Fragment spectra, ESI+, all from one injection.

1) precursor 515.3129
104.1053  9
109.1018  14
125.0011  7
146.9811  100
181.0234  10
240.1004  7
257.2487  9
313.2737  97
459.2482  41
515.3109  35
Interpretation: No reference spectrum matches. No confident formula. Precursor loses C4H8 to 459.2482. Small ions: 109.1018 C8H13+. RT = 6.7 min

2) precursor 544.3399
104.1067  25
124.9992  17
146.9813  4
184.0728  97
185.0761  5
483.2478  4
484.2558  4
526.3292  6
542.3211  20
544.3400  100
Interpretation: Likely the lipid LPC 20:4 (C28H50NO7P, [M+H]+). (p = 0.88). RT = 6.5 min.
Fragment ions: 104.1067 = C5H14NO+ | 124.9992 = C2H6O4P+ | 184.0728 = C5H15NO4P+ | 526.3292 = C28H49NO6P+ (loss of H2O) | 544.3400 = precursor

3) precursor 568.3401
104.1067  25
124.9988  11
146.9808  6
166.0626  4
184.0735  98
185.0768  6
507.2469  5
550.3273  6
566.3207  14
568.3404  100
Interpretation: Likely the lipid LPC 22:6 (C30H50NO7P, [M+H]+). (p = 0.86). RT = 6.6 min.
Fragment ions: 104.1067 = C5H14NO+ | 124.9988 = C2H6O4P+ | 184.0735 = C5H15NO4P+ | 550.3273 = C30H49NO6P+ (loss of H2O) | 568.3404 = precursor

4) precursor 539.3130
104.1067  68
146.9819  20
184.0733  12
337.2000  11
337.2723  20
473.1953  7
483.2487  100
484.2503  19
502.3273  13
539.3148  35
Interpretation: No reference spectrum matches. No confident formula. Precursor loses C4H8 to 483.2487. Small ions: 104.1067 C5H14NO+. Possible markers: 104.1067 (choline). RT = 6.5 min

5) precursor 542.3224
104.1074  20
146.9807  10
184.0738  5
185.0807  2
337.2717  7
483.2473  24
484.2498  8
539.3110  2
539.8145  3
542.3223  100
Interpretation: Ion C26H50NNaO7P+, likely [M+Na]+ of C26H50NO7P; structure open. (p = 0.95). RT = 6.5 min.
Fragment ions: 104.1074 = C5H14NO+ | 146.9807 = C2H5NaO4P+ | 185.0807 = C9H13O4+ | 483.2473 = C23H41NaO7P+ (loss of C3H9N) | 542.3223 = precursor

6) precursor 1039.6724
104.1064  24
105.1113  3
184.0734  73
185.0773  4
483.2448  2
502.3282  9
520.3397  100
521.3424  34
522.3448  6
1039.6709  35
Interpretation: Tentative composition C52H101N2O14P2+. Some main peaks are unassigned, so the spectrum may be mixed. RT = 6.5 min

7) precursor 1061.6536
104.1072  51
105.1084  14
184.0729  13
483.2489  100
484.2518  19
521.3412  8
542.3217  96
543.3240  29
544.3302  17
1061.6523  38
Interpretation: Tentative composition C52H100N2NaO14P2+. RT = 6.5 min

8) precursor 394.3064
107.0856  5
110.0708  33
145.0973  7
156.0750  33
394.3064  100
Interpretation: Ion formula C22H40N3O3+; adduct and structure open. Likely class: Carboxylic acids and derivatives. (p = 0.97). RT = 6.3 min.
Fragment ions: 107.0856 = C8H11+ | 110.0708 = C5H8N3+ | 145.0973 = C6H13N2O2+ | 394.3064 = precursor

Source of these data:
Source: Homo sapiens
MS platform: maXis
Study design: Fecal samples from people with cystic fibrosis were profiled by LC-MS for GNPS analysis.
Sample: material: feces; clinical group: cystic fibrosis
Project: CF Fecal study
